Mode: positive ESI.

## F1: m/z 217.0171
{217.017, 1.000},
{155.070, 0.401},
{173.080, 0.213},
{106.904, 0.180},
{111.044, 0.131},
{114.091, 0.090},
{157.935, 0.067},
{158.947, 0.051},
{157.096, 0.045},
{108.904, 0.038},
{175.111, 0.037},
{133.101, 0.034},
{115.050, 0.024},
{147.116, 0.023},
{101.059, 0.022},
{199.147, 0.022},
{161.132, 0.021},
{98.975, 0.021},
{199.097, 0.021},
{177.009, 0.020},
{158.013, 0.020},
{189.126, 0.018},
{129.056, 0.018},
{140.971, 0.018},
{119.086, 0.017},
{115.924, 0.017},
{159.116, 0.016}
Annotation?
Low-mass fragments fit 111.044 C6H7O2+. Eluted at 4888 s.

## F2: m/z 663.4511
{495.264, 1.000} = C30H40O4P+,
{551.327, 0.667} = C34H48O4P+,
{607.390, 0.155} = C38H56O4P+ loss of C4H8,
{439.202, 0.131} = C26H32O4P+
Best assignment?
Likely Tris(2,4-di-tert-butylphenyl)phosphate, CC(C)(C)c1ccc(OP(=O)(Oc2ccc(C(C)(C)C)cc2C(C)(C)C)Oc2ccc(C(C)(C)C)cc2C(C)(C)C)c(C(C)(C)C)c1 (C42H63O4P, [M+H]+). Class: Organic phosphoric acids and derivatives. Eluted at 4891 s.
Possible structures for C42H63O4P [M+H]+ (probability): Tris(2,4-di-tert-butylphenyl)phosphate, CC(C)(C)c1ccc(OP(=O)(Oc2ccc(C(C)(C)C)cc2C(C)(C)C)Oc2ccc(C(C)(C)C)cc2C(C)(C)C)c(C(C)(C)C)c1: 80%; tris(3,5-ditert-butylphenyl) phosphate, CC(C)(C)c1cc(OP(=O)(Oc2cc(C(C)(C)C)cc(C(C)(C)C)c2)Oc2cc(C(C)(C)C)cc(C(C)(C)C)c2)cc(C(C)(C)C)c1: 4%; not listed: 16%

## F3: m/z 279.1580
{149.023, 1.000} = C8H5O3+,
{261.219, 0.304},
{121.101, 0.234} = C9H13+,
{261.178, 0.214},
{109.101, 0.211} = C8H13+,
{95.085, 0.207} = C7H11+,
{123.080, 0.203} = C8H11O+,
{123.117, 0.185} = C9H15+,
{261.141, 0.152},
{262.225, 0.131},
{137.097, 0.118},
{243.210, 0.115},
{201.045, 0.109},
{93.070, 0.101} = C7H9+,
{261.256, 0.100},
{228.190, 0.087},
{99.044, 0.086} = C5H7O2+,
{125.097, 0.077}
Identity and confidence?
Likely formula C16H22O4 ([M+H]+, ion C16H23O4+). Class: Benzene and substituted derivatives. Eluted at 4877 s.
Possible structures for C16H22O4 [M+H]+ (probability): Dibutyl phthalate, CCCCOC(=O)c1ccccc1C(=O)OCCCC: 9%; Diisobutyl phthalate, CC(C)COC(=O)c1ccccc1C(=O)OCC(C)C: 3%; not listed: 88%

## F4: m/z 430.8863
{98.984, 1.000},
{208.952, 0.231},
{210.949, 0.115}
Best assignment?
Reads as inorganic or metal-containing ion. Eluted at 4884 s.

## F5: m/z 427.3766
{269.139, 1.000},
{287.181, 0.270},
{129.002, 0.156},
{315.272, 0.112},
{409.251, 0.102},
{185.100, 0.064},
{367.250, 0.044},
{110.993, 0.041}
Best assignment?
Ion formula C26H51O4+; adduct and structure open. A better scan would help confirm this. Some main peaks are unassigned, so the spectrum may be mixed. Eluted at 4865 s.

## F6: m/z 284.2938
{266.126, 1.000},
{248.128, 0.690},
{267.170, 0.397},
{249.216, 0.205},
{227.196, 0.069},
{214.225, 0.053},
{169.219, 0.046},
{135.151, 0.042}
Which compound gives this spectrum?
Ion formula probably C18H38NO+. Eluted at 4871 s.

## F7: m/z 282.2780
{282.279, 1.000} = C18H36NO+ precursor,
{247.241, 0.394} = C18H31+ loss of H2O + NH3,
{265.252, 0.338} = C18H33O+ loss of NH3,
{97.101, 0.162} = C7H13+,
{135.117, 0.136} = C10H15+,
{114.091, 0.130} = C6H12NO+,
{149.132, 0.122} = C11H17+,
{111.117, 0.121} = C8H15+,
{95.085, 0.109} = C7H11+,
{128.107, 0.104} = C7H14NO+,
{109.101, 0.093} = C8H13+,
{121.101, 0.090} = C9H13+,
{100.076, 0.076} = C5H10NO+,
{142.122, 0.072} = C8H16NO+,
{163.148, 0.070},
{111.080, 0.064} = C7H11O+,
{177.163, 0.055},
{123.117, 0.053} = C9H15+,
{125.096, 0.050} = C8H13O+,
{139.111, 0.050} = C9H15O+,
{156.138, 0.050} = C9H18NO+,
{191.179, 0.046},
{97.065, 0.044} = C6H9O+,
{184.169, 0.043} = C11H22NO+ loss of C7H14,
{170.154, 0.043} = C10H20NO+,
{153.127, 0.040} = C10H17O+,
{107.085, 0.037} = C8H11+,
{137.132, 0.037} = C10H17+,
{198.185, 0.036} = C12H24NO+ loss of C6H12,
{212.200, 0.036} = C13H26NO+ loss of C5H10,
{125.132, 0.035} = C9H17+,
{151.148, 0.035} = C11H19+,
{226.216, 0.035} = C14H28NO+ loss of C4H8,
{167.143, 0.034} = C11H19O+,
{165.163, 0.029} = C12H21+,
{195.174, 0.022} = C13H23O+ loss of C5H13N
Annotation?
Tentatively the lipid FA 18:1 amide (C18H35NO, [M+H]+). Eluted at 4851 s.

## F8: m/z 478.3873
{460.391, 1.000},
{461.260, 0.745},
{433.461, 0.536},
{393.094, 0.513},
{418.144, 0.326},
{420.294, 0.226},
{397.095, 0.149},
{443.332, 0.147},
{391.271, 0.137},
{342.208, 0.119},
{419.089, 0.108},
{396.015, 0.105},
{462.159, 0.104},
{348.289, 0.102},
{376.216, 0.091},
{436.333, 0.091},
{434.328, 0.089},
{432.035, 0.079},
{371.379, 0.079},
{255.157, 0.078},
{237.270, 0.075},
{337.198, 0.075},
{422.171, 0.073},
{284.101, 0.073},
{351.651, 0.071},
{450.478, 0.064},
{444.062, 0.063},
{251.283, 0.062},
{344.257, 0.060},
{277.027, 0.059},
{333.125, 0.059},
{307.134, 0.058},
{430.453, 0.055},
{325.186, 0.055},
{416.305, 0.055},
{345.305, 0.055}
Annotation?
Ion formula probably C29H52NO4+. Eluted at 4852 s.

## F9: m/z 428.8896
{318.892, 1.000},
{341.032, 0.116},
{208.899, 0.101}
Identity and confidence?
Reads as inorganic or metal-containing ion. A better scan would help confirm this. Eluted at 4864 s.

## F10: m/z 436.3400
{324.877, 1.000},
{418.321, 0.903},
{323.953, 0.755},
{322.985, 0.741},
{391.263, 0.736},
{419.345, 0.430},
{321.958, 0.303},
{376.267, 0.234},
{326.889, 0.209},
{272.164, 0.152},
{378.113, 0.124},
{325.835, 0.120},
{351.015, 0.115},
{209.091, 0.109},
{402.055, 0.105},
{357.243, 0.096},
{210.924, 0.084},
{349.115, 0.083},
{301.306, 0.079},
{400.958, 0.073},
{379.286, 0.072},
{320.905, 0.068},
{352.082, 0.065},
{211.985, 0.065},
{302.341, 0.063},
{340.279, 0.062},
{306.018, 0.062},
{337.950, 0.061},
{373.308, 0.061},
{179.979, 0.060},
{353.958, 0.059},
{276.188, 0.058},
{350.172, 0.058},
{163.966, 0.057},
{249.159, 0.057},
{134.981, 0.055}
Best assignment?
Ion formula probably C26H46NO4+. Some main peaks are unassigned, so the spectrum may be mixed. Eluted at 4888 s.

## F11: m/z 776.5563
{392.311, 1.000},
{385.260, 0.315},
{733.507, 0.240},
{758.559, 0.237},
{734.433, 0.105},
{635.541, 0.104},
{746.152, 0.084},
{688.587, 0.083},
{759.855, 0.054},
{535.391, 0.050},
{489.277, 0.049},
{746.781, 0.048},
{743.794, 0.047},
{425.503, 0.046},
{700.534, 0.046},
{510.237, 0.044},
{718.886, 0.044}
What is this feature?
Ion formula probably C45H79NO7P+. A better scan would help confirm this. Eluted at 4881 s.

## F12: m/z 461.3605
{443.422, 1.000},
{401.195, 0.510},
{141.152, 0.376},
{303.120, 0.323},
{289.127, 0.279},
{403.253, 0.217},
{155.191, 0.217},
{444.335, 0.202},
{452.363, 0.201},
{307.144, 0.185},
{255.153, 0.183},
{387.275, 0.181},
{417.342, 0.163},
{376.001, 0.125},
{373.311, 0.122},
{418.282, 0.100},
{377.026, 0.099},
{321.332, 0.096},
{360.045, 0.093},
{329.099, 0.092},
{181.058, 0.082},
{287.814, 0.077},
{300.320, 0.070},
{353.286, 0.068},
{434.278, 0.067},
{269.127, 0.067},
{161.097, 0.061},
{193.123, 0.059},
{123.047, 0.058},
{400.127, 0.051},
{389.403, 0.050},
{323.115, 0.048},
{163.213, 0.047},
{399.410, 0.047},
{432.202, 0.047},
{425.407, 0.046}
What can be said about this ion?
Ion formula probably C29H49O4+. A better scan would help confirm this. Some main peaks are unassigned, so the spectrum may be mixed. Eluted at 4863 s.

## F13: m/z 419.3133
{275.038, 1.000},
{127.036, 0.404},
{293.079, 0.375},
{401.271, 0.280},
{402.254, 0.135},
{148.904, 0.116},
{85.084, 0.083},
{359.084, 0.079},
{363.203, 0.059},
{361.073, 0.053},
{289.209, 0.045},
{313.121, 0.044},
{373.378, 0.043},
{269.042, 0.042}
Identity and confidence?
Ion formula C26H43O4+; adduct and structure open. A better scan would help confirm this. Some main peaks are unassigned, so the spectrum may be mixed. Eluted at 4890 s.

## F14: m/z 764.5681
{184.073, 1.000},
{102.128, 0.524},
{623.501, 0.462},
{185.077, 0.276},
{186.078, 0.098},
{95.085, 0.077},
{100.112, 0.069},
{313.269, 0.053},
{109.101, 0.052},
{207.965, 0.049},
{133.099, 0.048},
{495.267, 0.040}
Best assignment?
Low-mass fragments fit 109.101 C8H13+, 102.128 C6H16N+, 100.112 C6H14N+, 95.085 C7H11+. Eluted at 4894 s.

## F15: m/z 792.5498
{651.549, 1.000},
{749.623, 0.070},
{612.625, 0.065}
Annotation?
Ion formula probably C45H79NO8P+. Eluted at 4861 s.

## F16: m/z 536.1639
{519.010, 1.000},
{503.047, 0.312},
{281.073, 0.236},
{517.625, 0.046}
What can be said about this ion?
Reads as siloxane background ion. A better scan would help confirm this. Eluted at 4880 s.

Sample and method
Organism or sample type: Mus musculus
Acquired on: LTQ Orbitrap Velos
Sample metadata: extract: MPLEx chloroform/methanol, lipid phase; treatment: wild-type West Nile virus; method: LC-MS/MS lipidomics, positive mode, C18 150 mm; material: brain cortex; strain: C57BL/6J; time: 4 days
Data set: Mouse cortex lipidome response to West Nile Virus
